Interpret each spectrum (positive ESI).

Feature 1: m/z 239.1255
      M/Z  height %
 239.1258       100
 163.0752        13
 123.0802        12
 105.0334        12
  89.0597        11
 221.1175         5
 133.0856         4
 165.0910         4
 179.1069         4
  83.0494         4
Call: Ion formula probably C11H20NaO4+. Another ion of the same compound would help confirm this. Observed at 8.7 min.

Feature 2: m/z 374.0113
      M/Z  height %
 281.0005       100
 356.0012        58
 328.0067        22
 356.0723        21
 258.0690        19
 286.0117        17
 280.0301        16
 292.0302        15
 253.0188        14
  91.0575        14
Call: Mass differences fit H2O to 356.0012, CH2O2 to 328.0067. No formula scored well. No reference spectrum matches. Observed at 9.8 min.

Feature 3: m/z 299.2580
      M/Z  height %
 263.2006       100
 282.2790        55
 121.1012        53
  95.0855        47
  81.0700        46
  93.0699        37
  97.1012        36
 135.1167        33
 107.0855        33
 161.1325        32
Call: Assigned ions: 135.1167 C10H15+, 121.1012 C9H13+, 97.1012 C7H13+, 95.0855 C7H11+, 93.0699 C7H9+, 81.0700 C6H9+. Composition C18H35O3+; not identified further. Observed at 10.1 min.

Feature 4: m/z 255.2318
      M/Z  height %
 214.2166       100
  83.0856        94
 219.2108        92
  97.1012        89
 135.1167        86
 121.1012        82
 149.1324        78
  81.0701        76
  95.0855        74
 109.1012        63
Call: Mass differences fit 2 H2O to 219.2108. Peaks explained: 219.2108 C16H27+, 135.1167 C10H15+, 97.1012 C7H13+, 83.0856 C6H11+. Composition C16H31O2+; not identified further. Class: Fatty Acyls. Observed at 10.2 min.

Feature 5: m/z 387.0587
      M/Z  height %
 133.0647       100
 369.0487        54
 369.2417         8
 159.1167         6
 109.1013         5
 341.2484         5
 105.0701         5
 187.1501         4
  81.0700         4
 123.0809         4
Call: Mass differences fit H2O to 369.0487. Peaks explained: 369.0487 C20H18BrO2+, 159.1167 C12H15+, 133.0647 C9H9O+, 109.1013 C8H13+. Ion formula probably C20H20BrO3+. Observed at 10.4 min.

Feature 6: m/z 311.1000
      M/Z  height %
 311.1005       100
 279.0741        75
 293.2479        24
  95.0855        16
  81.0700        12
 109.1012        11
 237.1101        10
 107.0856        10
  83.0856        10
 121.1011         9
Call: Mass differences fit CH4O to 279.0741. Ion C15H14F3N2O2+, likely [M+H]+ of C15H13F3N2O2; structure open. This scan alone may not settle the call. Observed at 10.6 min.
Possible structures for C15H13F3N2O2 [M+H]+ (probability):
- COC(=O)c1cccnc1Nc1cccc(C(F)(F)F)c1C 0.27
- something else 0.73

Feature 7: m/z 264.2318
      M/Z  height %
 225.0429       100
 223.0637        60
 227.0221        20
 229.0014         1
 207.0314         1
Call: Reads as siloxane background ion. Observed at 10.9 min.

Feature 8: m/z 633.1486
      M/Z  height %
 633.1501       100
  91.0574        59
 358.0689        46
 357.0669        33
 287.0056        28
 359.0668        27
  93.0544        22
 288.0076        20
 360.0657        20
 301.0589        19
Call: Fragments with one fitting formula: 93.0544 C3H9O3+. No formula scored well. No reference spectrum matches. Observed at 11.6 min.

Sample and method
Source given for the study: environmental samples
Mass spectrometer: Q Exactive
Preparation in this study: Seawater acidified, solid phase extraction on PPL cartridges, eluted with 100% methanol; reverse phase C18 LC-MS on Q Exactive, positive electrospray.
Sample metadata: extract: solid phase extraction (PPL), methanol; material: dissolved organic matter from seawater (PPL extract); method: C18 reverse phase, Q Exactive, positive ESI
Project: Lab ETNP 2017 and 2018
Keywords: DOM, marine metabolomes
MassIVE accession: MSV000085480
